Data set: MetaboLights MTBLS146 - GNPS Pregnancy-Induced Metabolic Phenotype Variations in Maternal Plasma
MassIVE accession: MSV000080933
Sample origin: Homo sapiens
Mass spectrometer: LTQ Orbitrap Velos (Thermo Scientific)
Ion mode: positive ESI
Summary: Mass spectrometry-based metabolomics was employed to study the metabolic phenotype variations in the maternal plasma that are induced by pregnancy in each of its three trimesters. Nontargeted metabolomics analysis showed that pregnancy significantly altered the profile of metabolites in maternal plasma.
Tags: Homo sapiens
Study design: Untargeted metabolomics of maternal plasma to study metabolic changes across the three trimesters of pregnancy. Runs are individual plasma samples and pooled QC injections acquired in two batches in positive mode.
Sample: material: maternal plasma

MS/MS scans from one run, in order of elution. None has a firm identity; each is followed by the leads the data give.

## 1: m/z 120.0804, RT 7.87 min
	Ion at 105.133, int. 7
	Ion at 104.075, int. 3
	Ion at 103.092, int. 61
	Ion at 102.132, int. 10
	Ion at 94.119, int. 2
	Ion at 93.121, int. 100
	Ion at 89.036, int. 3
Best ion formula, uncertain: C8H10N+. This scan alone may not settle the call. Much of the strong signal is not assigned to this ion.

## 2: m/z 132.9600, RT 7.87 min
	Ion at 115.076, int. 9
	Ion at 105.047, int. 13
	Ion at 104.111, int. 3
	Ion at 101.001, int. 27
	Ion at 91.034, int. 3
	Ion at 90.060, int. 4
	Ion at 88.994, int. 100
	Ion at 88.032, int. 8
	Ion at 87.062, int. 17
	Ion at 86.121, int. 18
Reads as inorganic or metal-containing ion. This scan alone may not settle the call.

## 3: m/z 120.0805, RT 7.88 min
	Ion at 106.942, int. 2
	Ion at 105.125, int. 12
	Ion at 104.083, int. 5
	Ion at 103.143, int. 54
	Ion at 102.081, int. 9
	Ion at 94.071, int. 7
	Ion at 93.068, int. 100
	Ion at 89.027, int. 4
Composition C8H10N+; not identified further. This scan alone may not settle the call. Much of the strong signal is not assigned to this ion.

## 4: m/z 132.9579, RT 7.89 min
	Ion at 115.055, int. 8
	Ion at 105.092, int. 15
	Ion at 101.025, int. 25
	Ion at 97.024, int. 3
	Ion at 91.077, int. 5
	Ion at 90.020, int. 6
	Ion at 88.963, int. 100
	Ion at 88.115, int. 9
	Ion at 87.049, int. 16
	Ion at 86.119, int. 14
Reads as inorganic or metal-containing ion. This scan alone may not settle the call.

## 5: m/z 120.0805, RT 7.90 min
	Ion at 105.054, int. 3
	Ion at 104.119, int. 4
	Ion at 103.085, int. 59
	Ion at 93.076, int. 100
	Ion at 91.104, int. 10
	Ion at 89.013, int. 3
Best ion formula, uncertain: C8H10N+. This scan alone may not settle the call. Much of the strong signal is not assigned to this ion.

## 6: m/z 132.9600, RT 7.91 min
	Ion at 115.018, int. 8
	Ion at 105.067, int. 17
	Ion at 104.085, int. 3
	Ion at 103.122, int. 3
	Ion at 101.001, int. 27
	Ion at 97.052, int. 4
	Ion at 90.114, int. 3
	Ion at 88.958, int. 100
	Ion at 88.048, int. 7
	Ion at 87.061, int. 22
Reads as inorganic or metal-containing ion. This scan alone may not settle the call.

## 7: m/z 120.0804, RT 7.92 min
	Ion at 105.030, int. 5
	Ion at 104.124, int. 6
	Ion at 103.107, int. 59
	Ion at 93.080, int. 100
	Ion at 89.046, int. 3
Best ion formula, uncertain: C8H10N+. This scan alone may not settle the call. Much of the strong signal is not assigned to this ion.

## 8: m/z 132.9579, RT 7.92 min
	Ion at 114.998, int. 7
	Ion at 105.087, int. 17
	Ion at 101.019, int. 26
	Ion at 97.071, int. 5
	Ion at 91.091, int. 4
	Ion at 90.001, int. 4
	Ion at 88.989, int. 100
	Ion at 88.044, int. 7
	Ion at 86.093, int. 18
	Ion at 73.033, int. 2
Reads as inorganic or metal-containing ion. This scan alone may not settle the call.
